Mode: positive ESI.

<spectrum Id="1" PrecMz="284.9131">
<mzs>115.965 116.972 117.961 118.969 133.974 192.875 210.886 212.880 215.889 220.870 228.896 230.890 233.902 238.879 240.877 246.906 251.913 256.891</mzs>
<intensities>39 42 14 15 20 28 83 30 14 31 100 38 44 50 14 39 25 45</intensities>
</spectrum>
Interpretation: Reads as inorganic or metal-containing ion. RT = 10.2 min

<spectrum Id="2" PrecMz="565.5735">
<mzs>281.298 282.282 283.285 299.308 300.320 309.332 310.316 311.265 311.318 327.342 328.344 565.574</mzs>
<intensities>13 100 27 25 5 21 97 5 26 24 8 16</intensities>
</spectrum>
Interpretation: Likely N-[2-(hexadecanoylamino)ethyl]octadecanamide, CCCCCCCCCCCCCCCCCC(=O)NCCNC(=O)CCCCCCCCCCCCCCC or a close isomer (C36H72N2O2, [M+H]+). RT = 9.3 min

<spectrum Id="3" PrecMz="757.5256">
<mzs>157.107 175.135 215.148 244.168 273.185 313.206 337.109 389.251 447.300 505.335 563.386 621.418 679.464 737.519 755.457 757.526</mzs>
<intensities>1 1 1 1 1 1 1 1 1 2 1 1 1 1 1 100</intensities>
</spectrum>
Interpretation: Best ion formula, uncertain: C42H75N2NaO6P+. This ion alone may not settle the call. RT = 9.4 min

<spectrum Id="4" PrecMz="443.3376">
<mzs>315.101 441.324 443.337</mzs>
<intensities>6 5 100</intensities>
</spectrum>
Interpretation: Best ion formula, uncertain: C25H47O6+. RT = 10.7 min

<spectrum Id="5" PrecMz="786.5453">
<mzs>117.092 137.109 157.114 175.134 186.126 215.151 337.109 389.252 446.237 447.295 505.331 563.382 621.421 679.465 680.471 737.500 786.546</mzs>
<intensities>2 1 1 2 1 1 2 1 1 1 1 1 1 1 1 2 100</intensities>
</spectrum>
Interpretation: Likely the lipid PC O-36:6 (C44H78NO7P, [M+Na]+). This ion alone may not settle the call. RT = 9.6 min.
Assigned peaks: 117.092 C6H13O2+; 175.134 C9H19O3+; 186.126 C11H17NNa+; 621.421 C34H63NaO6P+; 786.546 C44H78NNaO7P+ precursor

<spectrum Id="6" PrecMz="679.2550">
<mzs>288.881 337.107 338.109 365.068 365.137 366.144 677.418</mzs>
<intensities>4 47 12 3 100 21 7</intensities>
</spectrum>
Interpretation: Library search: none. Tentative formulas, best first: C40H39O10+, score 0.25; C33H43O15+, score 0.08. RT = 10.2 min

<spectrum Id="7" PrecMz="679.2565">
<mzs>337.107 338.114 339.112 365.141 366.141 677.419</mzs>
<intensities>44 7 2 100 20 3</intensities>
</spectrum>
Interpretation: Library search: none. Tentative formulas, best first: C33H43O15+, score 0.22; C31H44NaO15+, score 0.08. RT = 9.7 min

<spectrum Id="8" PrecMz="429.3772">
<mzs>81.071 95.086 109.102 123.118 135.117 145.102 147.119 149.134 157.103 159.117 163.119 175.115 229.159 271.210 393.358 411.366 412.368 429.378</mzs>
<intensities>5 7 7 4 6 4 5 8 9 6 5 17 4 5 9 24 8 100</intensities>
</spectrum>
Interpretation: Tentatively CCC(CCC(C)C1CCC2C3C(=O)C=C4CC(O)CCC4(C)C3CCC12C)C(C)C or a related isomer (C29H48O2, [M+H]+). Likely class: Steroids and steroid derivatives. RT = 9.4 min.
Possible structures for C29H48O2 [M+H]+ (probability): 35% CCC(CCC(C)C1CCC2C3C(=O)C=C4CC(O)CCC4(C)C3CCC12C)C(C)C; 7% CCC(CCC(C)C1CCC2C3C(C=O)=C4CC(O)CCC4(C)C3CCC12C)C(C)C; 5% Stigmastane-3,6-dione, CCC(CCC(C)C1CCC2C3CC(=O)C4CC(=O)CCC4(C)C3CCC12C)C(C)C; 53% not listed
Assigned peaks: 81.071 C6H9+; 95.086 C7H11+; 109.102 C8H13+; 123.118 C9H15+; 135.117 C10H15+; 145.102 C11H13+; 149.134 C11H17+; 157.103 C12H13+; 159.117 C12H15+; 229.159 C16H21O+; 411.366 C29H47O+ (H2O lost); 429.378 C29H49O2+ precursor

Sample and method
Organism: Homo sapiens
MS platform: maXis
Preparation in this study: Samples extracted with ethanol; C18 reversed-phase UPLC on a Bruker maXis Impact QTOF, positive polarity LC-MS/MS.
Method: C18 RP-UPLC maXis Impact positive mode
Material: skin swab
Clinical group: healthy late preterm infant
